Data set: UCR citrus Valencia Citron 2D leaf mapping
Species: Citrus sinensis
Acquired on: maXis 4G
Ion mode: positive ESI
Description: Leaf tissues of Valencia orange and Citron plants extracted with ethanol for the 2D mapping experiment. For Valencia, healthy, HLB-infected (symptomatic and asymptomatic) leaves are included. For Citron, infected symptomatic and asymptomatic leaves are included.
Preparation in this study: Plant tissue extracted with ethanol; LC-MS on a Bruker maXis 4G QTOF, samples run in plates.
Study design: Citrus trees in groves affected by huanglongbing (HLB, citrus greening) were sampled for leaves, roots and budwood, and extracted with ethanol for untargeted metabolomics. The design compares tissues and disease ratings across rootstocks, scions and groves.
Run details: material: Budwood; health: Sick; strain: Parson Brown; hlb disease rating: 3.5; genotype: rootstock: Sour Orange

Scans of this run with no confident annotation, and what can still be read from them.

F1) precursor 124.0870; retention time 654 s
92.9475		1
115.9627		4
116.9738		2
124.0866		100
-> Best ion formula, uncertain: C6H10N3+.

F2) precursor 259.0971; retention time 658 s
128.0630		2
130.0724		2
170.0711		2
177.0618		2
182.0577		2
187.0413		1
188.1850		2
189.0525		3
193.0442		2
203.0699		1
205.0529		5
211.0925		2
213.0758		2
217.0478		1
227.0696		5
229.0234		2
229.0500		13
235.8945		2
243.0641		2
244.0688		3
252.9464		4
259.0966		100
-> Best ion formula, uncertain: C15H15O4+.

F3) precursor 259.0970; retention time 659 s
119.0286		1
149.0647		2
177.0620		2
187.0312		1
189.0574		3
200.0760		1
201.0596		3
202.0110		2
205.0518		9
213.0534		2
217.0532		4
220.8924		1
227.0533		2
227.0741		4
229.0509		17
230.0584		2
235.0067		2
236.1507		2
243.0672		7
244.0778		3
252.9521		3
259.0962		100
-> Ion C15H15O4+, likely [M+H]+ of C15H14O4; structure open.

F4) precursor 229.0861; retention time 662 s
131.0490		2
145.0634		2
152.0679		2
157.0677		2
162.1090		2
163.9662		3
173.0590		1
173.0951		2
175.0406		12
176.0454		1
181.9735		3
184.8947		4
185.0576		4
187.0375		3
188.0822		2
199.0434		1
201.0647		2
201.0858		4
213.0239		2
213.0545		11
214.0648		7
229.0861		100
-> Main product ions: 213.0545 C13H9O3+, 187.0375 C11H7O3+, 173.0951 C12H13O+, 145.0634 C10H9O+. The ion is C14H13O3+.

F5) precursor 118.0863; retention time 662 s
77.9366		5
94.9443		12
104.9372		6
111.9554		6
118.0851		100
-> The ion is C5H12NO2+.

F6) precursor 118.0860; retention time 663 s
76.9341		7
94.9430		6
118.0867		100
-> The ion is C5H12NO2+. This scan alone may not settle the call.

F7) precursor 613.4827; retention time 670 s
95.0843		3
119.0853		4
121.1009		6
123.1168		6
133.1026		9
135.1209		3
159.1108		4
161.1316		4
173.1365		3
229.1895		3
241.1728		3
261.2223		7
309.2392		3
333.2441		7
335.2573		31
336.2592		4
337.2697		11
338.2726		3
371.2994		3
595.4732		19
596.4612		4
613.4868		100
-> Ion C39H65O5+, likely [M+H]+ of C39H64O5; structure open. Likely class: Glycerolipids. Confidence 0.89.

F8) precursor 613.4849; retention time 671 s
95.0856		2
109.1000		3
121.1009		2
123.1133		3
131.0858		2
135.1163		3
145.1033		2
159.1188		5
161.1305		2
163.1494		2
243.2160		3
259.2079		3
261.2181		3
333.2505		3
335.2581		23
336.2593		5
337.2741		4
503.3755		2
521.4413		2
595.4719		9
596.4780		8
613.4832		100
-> Best ion formula, uncertain: C39H65O5+.

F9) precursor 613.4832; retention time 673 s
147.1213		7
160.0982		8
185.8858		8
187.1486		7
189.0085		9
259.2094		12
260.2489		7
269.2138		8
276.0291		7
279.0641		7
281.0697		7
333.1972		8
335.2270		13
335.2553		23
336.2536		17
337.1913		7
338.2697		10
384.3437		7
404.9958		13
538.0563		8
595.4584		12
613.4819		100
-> Best ion formula, uncertain: C39H65O5+. This scan alone may not settle the call.

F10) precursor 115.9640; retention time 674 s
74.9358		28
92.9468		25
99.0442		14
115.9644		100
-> Reads as inorganic or metal-containing ion. Confidence 0.80.

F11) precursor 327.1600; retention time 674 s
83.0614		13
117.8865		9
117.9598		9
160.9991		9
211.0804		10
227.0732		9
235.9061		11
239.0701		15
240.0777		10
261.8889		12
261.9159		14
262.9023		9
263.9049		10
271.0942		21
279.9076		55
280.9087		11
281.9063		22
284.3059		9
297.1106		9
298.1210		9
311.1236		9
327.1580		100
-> Best ion formula, uncertain: C20H23O4+. This scan alone may not settle the call.

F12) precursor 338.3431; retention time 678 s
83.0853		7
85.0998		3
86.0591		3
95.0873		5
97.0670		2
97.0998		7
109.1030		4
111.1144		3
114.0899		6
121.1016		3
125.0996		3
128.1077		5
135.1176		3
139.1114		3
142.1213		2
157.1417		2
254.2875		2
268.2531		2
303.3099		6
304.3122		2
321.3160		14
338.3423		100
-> Probably FA 22:1 amide, C22H43NO, as [M+H]+. Confidence 0.75.

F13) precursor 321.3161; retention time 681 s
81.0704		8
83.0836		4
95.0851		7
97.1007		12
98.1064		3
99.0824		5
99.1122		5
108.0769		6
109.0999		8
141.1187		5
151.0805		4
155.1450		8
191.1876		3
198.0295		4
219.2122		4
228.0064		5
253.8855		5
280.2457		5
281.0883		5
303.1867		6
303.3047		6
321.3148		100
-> Best ion formula, uncertain: C22H41O+. This ion alone may not settle the call.

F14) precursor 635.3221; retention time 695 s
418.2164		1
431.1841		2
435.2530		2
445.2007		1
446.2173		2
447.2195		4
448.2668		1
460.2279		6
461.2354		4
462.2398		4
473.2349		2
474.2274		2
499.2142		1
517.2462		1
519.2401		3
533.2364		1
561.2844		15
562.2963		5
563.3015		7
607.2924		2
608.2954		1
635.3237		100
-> Tentative formulas, best first: C37H47O9+ 0.21. Precursor loses C2H4 to 607.2924.

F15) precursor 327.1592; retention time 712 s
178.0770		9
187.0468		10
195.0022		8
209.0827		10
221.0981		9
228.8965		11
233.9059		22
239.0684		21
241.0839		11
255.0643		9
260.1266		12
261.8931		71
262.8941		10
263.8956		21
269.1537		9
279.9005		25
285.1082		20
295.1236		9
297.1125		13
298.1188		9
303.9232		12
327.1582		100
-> Best ion formula, uncertain: C20H23O4+. Some main peaks are unassigned, so the spectrum may be mixed.

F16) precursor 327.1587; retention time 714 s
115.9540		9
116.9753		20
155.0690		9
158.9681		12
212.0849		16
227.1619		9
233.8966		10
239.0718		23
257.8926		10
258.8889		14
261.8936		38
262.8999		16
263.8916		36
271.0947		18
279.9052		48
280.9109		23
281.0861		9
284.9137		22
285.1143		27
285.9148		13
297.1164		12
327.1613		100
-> Best ion formula, uncertain: C20H23O4+. Some main peaks are unassigned, so the spectrum may be mixed.

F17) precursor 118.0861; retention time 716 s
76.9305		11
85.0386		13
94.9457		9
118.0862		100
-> Best ion formula, uncertain: C5H12NO2+. This scan alone may not settle the call.

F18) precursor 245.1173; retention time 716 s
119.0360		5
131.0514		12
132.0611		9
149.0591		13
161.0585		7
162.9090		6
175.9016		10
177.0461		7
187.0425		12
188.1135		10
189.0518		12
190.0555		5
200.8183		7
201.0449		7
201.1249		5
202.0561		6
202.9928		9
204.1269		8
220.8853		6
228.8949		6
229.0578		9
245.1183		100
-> Ion C15H17O3+, likely [M+H]+ of C15H16O3; structure open.

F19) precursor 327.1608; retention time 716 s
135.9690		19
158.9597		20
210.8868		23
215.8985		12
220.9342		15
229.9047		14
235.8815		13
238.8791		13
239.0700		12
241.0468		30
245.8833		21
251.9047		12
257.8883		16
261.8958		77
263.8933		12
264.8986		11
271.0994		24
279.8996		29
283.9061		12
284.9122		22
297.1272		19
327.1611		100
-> Best ion formula, uncertain: C20H23O4+. This scan alone may not settle the call. Some main peaks are unassigned, so the spectrum may be mixed.

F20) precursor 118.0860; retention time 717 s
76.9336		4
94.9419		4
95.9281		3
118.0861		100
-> The ion is C5H12NO2+.

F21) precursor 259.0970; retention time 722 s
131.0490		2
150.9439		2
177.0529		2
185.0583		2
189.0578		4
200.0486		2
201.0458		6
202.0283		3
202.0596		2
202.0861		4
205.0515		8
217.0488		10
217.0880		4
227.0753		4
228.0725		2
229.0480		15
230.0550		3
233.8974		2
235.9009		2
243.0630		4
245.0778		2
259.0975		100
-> Assigned ions: 229.0480 C13H9O4+, 217.0488 C12H9O4+. Ion C15H15O4+, likely [M+H]+ of C15H14O4; structure open.

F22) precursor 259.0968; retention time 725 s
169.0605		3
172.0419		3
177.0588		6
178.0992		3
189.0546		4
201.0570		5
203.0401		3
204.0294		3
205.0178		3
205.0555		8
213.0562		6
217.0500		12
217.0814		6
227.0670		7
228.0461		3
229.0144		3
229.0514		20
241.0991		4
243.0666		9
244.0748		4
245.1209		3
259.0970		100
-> Ion C15H15O4+, likely [M+H]+ of C15H14O4; structure open.
